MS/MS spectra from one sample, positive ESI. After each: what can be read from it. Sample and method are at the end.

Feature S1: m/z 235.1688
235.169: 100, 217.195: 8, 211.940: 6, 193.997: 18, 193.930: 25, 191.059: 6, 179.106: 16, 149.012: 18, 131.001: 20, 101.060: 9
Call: By mass alone: 101.060 C5H9O2+. It comes off at 6.0 min.

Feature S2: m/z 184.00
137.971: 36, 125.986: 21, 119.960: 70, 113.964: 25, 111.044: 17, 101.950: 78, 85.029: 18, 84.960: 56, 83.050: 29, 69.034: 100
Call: No confident match or formula. It comes off at 6.0 min.

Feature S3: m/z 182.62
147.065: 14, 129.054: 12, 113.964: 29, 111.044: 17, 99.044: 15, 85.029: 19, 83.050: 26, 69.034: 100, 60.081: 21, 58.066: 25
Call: Unknown. It comes off at 6.0 min.

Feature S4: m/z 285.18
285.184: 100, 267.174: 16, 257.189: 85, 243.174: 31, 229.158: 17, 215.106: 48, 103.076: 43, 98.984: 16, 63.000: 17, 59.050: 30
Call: By mass alone: 103.076 C5H11O2+. It comes off at 6.0 min.

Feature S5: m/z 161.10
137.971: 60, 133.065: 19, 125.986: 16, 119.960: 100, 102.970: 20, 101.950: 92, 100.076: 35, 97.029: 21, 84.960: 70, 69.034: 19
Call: Not annotated. It comes off at 6.0 min.

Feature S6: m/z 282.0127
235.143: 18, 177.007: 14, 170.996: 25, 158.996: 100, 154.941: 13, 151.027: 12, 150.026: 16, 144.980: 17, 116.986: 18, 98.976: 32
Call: Likely calcium adduct ion: CaC10H12NO4S+. It comes off at 6.0 min.

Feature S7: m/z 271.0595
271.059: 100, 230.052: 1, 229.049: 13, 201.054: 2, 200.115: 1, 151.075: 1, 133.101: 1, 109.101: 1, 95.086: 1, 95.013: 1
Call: By mass alone: 95.013 C5H3O2+. It comes off at 6.1 min.

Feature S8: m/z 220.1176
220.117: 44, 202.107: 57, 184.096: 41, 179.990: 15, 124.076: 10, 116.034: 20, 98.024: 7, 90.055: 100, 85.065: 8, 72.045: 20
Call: By mass alone: 116.034 C4H6NO3+, 90.055 C3H8NO2+. It comes off at 6.1 min.

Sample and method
Source: Aspergillus wentii
Instrument: Q Exactive
Study design: Fungal artificial chromosome mass spectrometry (FAC-MS) study in which Aspergillus species extracts are used to detect metabolites from heterologously expressed biosynthetic gene clusters. Runs cover A. aculeatus, A. terreus and A. wentii, four each.
Data set: FAC-MS A terreus
